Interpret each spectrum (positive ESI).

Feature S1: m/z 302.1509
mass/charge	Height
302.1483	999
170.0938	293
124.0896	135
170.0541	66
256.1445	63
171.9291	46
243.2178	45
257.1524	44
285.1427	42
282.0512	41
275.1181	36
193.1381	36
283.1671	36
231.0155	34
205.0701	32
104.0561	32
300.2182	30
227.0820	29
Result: Likely formula C16H19N3O3 ([M+H]+, ion C16H20N3O3+). This scan alone may not settle the call. Retention 2.3 min.
Chance of each structure for C16H19N3O3 [M+H]+: Cn1ccnc1CC(NC(=O)CCc1ccccc1)C(=O)O (0.09) | 2-(3-phenylpropanoylamino)-4-(1H-pyrazol-4-yl)butanoic acid, O=C(CCc1ccccc1)NC(CCc1cn[nH]c1)C(=O)O (0.04) | something else (0.87)
Fragment ions: 302.1483: precursor | 256.1445: C15H18N3O+ (loss of CH2O2) | 227.0820: C13H11N2O2+ (loss of C3H9NO)

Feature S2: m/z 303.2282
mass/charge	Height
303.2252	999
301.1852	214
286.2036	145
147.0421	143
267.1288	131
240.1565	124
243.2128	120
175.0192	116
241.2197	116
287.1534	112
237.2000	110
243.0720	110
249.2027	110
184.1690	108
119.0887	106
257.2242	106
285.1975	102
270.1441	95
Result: Neutral losses: NH3 to 286.2036, CH2O2 to 257.2242. No formula scored well. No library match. Retention 2.5 min.

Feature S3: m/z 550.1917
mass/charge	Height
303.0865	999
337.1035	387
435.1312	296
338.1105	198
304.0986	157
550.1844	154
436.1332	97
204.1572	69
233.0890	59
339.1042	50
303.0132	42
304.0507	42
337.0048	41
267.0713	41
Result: Formula candidates: C26H32NO12+ 0.54. Under C26H32NO12+: fragments: 435.1312 C21H23O10+, 338.1105 C12H20NO10+, 337.1035 C20H17O5+, 304.0507 C7H14NO12+, 303.0865 C16H15O6+, 267.0713 C9H15O9+, 204.1572 C10H22NO3+. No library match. Retention 2.2 min.

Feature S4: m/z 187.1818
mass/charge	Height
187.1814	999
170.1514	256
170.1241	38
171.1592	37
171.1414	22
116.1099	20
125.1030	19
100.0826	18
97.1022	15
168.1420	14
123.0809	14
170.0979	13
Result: Ion formula C10H23N2O+; adduct and structure open. This scan alone may not settle the call. Retention 2.1 min.

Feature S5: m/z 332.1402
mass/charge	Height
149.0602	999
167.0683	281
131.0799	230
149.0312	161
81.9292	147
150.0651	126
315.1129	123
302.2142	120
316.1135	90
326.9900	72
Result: Neutral losses: NH3 to 315.1129. Small ions: 131.0799 C5H11N2O2+. Formula candidates: C11H23N3NaO7+ 0.40; C17H22N3O2S+ 0.29. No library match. Retention 1.4 min.

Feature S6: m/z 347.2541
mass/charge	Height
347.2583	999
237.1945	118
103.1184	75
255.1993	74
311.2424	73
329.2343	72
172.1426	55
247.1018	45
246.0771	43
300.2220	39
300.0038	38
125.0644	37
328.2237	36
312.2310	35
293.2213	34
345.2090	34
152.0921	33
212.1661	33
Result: Neutral losses: 3 H2O to 293.2213. Small ions: 172.1426 C8H18N3O+. No formula scored well. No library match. Retention 2.5 min.

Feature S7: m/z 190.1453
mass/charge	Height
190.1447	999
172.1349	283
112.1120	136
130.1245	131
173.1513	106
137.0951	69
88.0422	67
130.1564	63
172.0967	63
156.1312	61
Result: Likely formula C9H19NO3 ([M+H]+, ion C9H20NO3+). Likely class: Carboxylic acids and derivatives. This scan alone may not settle the call. Retention 2.0 min.
Fragment ions: 190.1447: precursor | 172.1349: C9H18NO2+ (loss of H2O) | 137.0951: C9H13O+ (loss of 2 H2O + NH3) | 130.1245: C7H16NO+ (loss of C2H4O2) | 112.1120: C7H14N+ (loss of C2H6O3)

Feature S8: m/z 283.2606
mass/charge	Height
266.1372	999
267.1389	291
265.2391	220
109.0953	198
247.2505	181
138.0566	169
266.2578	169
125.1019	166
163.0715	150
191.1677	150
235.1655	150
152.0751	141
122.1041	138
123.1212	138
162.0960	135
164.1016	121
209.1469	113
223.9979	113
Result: Ion formula C18H35O2+; adduct and structure open. This scan alone may not settle the call. Much of the strong signal is not assigned to this ion. Retention 0.9 min.

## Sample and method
Source: Homo sapiens
Mass spectrometer: maXis
Study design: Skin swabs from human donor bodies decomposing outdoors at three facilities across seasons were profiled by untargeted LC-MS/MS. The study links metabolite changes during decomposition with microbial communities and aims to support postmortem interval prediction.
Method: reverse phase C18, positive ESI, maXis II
Extract: 80% methanol
Material: skin swab
Clinical group: deceased
Treatment: decomposition of donor body outdoors
Title: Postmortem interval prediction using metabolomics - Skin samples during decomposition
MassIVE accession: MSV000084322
